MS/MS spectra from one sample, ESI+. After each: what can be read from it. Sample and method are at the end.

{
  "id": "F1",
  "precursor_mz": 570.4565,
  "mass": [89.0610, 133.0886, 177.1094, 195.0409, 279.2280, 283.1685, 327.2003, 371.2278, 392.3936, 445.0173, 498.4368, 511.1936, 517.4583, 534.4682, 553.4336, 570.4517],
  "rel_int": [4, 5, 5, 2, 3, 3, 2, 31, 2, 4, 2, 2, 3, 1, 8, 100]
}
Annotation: Precursor loses NH3 to 553.4336. Small ions: 89.0610 C4H9O2+. Observed at 2.4 min.

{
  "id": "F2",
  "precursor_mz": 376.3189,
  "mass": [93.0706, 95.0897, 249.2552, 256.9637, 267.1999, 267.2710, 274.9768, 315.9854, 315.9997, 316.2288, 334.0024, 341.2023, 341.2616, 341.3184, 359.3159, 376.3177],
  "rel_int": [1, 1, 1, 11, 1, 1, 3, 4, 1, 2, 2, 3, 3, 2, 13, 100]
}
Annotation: Ion formula C22H43NNaO2+; adduct and structure open. This ion alone may not settle the call. Observed at 2.7 min.

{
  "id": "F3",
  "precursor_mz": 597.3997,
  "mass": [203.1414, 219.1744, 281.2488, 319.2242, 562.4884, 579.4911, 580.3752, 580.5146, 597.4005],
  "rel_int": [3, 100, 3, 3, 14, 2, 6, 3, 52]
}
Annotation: Ranked ion formulas (unconfirmed): C34H53N4O5+, score 0.21. Observed at 3.5 min.

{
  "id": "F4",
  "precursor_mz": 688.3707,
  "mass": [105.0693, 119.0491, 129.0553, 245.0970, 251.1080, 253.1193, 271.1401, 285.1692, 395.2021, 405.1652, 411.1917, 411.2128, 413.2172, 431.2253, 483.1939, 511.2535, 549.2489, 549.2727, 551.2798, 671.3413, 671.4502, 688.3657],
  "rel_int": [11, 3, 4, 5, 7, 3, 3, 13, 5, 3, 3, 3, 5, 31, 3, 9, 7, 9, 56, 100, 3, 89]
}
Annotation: Ranked ion formulas (unconfirmed): C43H50N3O5+, score 0.10. Observed at 3.8 min.

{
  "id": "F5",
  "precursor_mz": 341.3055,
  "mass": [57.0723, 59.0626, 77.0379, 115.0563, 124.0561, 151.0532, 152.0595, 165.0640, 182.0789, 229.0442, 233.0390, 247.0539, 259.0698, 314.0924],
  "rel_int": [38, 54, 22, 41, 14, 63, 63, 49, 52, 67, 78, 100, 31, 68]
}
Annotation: Tentative composition C21H41O3+. This spectrum alone may not be enough to confirm it. Observed at 3.8 min.

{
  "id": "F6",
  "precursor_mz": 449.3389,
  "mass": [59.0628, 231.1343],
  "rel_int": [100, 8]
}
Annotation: Tentative composition C29H46NaO2+. This ion alone may not settle the call. Observed at 5.1 min.

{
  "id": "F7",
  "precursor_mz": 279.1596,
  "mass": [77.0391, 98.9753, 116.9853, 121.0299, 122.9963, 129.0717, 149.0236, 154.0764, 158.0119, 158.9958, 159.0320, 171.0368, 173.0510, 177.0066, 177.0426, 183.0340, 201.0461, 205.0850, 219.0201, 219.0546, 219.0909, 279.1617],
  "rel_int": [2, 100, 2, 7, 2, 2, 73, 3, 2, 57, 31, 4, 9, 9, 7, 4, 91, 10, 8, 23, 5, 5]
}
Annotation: Reads as calcium adduct ion (CaC10H27N2O4+). Observed at 5.2 min.

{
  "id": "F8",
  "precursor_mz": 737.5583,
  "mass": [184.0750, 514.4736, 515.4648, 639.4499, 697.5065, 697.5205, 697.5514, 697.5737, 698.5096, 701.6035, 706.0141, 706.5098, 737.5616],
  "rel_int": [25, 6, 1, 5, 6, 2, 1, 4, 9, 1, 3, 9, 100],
  "ann": ["", "", "", "C35H64N2O6P+ (loss of C7H14)", "", "", "C41H78O6P+ (loss of CN2)", "", "", "", "", "", "precursor"]
}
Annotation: Likely the lipid SM 37:5;O2 (C42H77N2O6P, [M+H]+). Observed at 5.3 min.

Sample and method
Organism or sample type: Homo sapiens
Method: positive mode QTOF
Material: fasted plasma
Clinical group: healthy control
Dataset: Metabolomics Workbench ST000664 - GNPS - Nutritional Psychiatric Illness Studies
